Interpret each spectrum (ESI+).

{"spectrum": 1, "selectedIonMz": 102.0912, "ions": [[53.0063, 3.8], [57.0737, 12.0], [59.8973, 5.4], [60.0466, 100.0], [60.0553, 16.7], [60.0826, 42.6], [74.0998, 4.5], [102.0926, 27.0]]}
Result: Best ion formula, uncertain: C5H12NO+. Much of the strong signal is not assigned to this ion. Observed at 75 s.

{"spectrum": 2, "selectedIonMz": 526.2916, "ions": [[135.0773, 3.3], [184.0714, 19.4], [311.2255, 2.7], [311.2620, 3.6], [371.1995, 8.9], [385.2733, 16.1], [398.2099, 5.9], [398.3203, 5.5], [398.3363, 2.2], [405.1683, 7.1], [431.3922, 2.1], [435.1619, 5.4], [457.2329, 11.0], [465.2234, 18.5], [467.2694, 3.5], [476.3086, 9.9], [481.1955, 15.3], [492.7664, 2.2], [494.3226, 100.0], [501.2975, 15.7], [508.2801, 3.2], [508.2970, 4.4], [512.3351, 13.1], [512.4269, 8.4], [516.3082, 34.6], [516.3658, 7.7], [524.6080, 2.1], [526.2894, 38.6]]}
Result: Composition C27H45NO7P+; not identified further. This scan alone may not settle the call. Much of the strong signal is not assigned to this ion. Observed at 77 s.

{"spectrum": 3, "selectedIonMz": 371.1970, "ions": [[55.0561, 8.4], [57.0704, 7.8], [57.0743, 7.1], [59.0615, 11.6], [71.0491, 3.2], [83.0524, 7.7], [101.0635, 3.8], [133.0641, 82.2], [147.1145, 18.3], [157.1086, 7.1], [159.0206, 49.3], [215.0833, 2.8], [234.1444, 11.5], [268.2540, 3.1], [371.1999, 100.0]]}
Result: Fragments with one fitting formula: 59.0615 C2H7N2+, 57.0704 C4H9+. Observed at 75 s.

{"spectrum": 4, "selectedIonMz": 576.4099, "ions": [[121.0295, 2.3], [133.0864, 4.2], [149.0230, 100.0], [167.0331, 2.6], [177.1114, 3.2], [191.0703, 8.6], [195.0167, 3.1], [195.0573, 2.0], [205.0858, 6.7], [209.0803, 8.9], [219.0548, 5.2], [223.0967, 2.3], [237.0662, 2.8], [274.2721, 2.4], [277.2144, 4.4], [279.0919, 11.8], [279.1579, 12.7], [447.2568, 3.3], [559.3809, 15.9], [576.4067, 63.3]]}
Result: Best ion formula, uncertain: C30H58NO9+. This spectrum alone may not be enough to confirm it. Observed at 69 s.
Chance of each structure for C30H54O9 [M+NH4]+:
- Anapoe-X-114, CC(C)(C)CC(C)(C)c1ccc(OCCOCCOCCOCCOCCOCCOCCOCCO)cc1 (24%)
- CCCCCCCCc1ccc(OCCOCCOCCOCCOCCOCCOCCOCCO)cc1 (16%)
- not listed (60%)
Peak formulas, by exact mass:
- 133.0864 = C6H13O3+
- 149.0230 = C8H5O3+
- 191.0703 = C11H11O3+
- 205.0858 = C12H13O3+
- 209.0803 = C11H13O4+
- 277.2144 = C18H29O2+
- 279.1579 = C16H23O4+
- 559.3809 = C30H55O9+ (loss of NH3)
- 576.4067 = precursor

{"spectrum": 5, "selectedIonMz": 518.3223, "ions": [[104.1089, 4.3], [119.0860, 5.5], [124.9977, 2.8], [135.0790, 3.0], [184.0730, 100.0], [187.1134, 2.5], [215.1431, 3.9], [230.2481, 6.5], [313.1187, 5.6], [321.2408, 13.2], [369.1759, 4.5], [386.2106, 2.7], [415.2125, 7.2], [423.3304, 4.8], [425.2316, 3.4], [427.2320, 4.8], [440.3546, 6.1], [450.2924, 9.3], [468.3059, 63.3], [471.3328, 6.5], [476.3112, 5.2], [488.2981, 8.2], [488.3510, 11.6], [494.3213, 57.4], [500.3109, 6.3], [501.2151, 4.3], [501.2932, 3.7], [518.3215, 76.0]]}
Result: C26H49NO7P+; most likely C26H48NO7P as [M+H]+. No structure assigned. Likely class: Glycerophospholipids. Observed at 67 s.
Peak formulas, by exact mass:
- 119.0860 = C9H11+
- 184.0730 = C5H15NO4P+
- 230.2481 = C14H32NO+
- 321.2408 = C20H33O3+
- 468.3059 = C22H47NO7P+ (loss of C4H2)
- 476.3112 = C24H47NO6P+ (loss of C2H2O)
- 500.3109 = C26H47NO6P+ (loss of H2O)
- 518.3215 = precursor

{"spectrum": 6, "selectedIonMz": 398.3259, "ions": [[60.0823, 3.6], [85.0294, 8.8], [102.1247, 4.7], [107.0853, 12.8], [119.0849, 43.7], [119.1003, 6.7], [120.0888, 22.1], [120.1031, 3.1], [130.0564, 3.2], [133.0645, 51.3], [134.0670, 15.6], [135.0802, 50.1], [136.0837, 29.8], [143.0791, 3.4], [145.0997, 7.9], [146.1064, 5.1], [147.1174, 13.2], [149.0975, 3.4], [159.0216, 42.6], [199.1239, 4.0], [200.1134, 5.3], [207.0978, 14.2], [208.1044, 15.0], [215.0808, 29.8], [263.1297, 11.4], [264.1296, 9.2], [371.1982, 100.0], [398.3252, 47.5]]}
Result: Fragments with one fitting formula: 147.1174 C11H15+, 119.0849 C9H11+, 107.0853 C8H11+, 85.0294 C4H5O2+. Observed at 76 s.

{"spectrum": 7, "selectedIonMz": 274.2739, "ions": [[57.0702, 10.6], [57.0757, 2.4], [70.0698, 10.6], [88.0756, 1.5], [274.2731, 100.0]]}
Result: Composition C16H36NO2+; not identified further. May be an in-source fragment. Observed at 78 s.

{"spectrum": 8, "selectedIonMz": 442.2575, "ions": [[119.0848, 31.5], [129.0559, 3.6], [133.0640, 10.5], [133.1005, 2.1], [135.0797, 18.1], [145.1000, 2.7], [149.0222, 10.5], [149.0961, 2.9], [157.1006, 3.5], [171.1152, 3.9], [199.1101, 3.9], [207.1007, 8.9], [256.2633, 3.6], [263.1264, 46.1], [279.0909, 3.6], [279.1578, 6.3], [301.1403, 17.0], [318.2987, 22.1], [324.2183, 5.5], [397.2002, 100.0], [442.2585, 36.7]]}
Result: Ranked ion formulas (unconfirmed): C19H41NO8P+ (score 0.25, explains 89%). Losses from the precursor: C2H7N to 397.2002. Observed at 71 s.

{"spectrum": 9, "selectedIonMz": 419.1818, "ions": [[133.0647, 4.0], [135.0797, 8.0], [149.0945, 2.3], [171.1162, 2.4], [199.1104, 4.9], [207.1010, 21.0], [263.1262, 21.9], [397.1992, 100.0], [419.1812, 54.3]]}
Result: Best ion formula, uncertain: C24H28NaO5+. Much of the strong signal is not assigned to this ion. Observed at 73 s.

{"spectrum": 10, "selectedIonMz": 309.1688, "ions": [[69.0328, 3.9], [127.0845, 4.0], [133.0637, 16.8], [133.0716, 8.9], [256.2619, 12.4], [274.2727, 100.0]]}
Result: Best ion formula, uncertain: C17H25O5+. This scan alone may not settle the call. Much of the strong signal is not assigned to this ion. Observed at 78 s.

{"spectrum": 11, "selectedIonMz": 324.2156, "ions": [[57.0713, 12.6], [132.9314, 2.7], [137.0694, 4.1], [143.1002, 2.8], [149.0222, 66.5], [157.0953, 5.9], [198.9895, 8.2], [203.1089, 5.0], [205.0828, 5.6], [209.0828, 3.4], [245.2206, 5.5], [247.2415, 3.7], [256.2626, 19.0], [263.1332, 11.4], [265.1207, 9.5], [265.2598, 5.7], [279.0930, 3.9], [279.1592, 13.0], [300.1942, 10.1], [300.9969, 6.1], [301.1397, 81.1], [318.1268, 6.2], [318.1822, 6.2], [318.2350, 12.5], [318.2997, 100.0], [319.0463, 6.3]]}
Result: Best ion formula, uncertain: C18H30NO4+. Much of the strong signal is not assigned to this ion. Observed at 71 s.

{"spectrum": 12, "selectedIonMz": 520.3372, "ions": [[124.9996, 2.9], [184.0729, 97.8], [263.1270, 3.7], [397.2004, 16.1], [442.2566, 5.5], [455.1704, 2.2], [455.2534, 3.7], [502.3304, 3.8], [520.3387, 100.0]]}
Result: Likely the lipid LPC 18:2 (C26H50NO7P, [M+H]+). Observed at 72 s.
Peak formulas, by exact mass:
- 184.0729 = C5H15NO4P+
- 520.3387 = precursor

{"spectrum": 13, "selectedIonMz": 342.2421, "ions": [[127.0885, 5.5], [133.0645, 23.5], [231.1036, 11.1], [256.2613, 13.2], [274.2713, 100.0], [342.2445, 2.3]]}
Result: Best ion formula, uncertain: C22H32NO2+. Much of the strong signal is not assigned to this ion. Observed at 78 s.

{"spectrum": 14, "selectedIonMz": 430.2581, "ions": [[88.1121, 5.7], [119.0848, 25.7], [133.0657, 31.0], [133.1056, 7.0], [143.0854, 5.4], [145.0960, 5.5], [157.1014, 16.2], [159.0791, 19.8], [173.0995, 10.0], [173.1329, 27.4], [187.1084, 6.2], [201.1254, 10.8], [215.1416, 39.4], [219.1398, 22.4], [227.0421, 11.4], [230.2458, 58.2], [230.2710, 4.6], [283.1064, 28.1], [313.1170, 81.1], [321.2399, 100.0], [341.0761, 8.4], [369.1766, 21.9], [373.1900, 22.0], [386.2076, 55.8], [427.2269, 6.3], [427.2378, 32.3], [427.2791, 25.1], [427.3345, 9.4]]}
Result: Fragments with one fitting formula: 173.1329 C13H17+, 157.1014 C12H13+, 143.0854 C11H11+, 88.1121 C5H14N+. Observed at 66 s.

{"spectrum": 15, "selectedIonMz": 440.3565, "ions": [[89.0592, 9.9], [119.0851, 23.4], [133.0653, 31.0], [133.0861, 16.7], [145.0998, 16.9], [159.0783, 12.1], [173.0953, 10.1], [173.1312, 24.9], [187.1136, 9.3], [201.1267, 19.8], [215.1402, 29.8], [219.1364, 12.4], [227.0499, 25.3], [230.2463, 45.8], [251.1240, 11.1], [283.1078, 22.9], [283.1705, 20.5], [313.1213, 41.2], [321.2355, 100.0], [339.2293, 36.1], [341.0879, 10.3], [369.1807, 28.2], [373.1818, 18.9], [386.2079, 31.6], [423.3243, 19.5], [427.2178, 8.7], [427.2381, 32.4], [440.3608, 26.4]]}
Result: Best ion formula, uncertain: C22H50NO7+. This scan alone may not settle the call. Much of the strong signal is not assigned to this ion. Observed at 66 s.

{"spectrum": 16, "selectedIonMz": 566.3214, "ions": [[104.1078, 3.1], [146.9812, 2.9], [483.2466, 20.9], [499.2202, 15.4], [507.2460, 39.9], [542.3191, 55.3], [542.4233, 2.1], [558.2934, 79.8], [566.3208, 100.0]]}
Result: Composition C28H50NNaO7P+; not identified further. Observed at 79 s.

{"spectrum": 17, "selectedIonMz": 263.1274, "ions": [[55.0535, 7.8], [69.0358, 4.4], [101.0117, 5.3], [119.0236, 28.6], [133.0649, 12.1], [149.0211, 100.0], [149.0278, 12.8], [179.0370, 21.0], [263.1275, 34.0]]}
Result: Best ion formula, uncertain: C15H19O4+. Much of the strong signal is not assigned to this ion. Observed at 70 s.

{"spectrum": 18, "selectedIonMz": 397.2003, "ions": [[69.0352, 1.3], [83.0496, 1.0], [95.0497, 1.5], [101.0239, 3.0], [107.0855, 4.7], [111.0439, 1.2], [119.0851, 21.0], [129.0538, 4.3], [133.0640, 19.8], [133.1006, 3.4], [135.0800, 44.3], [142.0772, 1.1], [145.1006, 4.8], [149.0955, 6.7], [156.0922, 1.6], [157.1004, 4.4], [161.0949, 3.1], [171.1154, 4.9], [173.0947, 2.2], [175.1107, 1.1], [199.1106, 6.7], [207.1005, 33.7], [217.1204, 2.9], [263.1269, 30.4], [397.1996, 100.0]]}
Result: Best ion formula, uncertain: C24H29O5+. Observed at 73 s.
Chance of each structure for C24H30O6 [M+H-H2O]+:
- Dimethyldibenzylidene sorbitol, Cc1ccc(C2OC3COC(c4ccc(C)c(C)c4)OC3C(C(O)CO)O2)cc1C (10%)
- Cc1cc(C)cc(C2OC3COC(c4cc(C)cc(C)c4)OC3C(C(O)CO)O2)c1 (3%)
- not listed (87%)
Peak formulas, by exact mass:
- 101.0239 = C4H5O3+
- 107.0855 = C8H11+
- 119.0851 = C9H11+
- 129.0538 = C6H9O3+
- 133.0640 = C9H9O+
- 133.1006 = C10H13+
- 135.0800 = C9H11O+
- 145.1006 = C11H13+
- 149.0955 = C10H13O+
- 157.1004 = C12H13+
- 199.1106 = C14H15O+
- 207.1005 = C12H15O3+
- 263.1269 = C15H19O4+
- 397.1996 = precursor

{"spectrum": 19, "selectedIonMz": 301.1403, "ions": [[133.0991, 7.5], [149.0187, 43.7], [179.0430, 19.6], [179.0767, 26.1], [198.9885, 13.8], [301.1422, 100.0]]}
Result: C16H22NaO4+; most likely C16H22O4 as [M+Na]+. No structure assigned. Much of the strong signal is not assigned to this ion. Observed at 70 s.

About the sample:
Source: Homo sapiens
Study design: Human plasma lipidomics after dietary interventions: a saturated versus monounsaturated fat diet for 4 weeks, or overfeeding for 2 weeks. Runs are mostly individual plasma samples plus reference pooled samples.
Material: plasma
Data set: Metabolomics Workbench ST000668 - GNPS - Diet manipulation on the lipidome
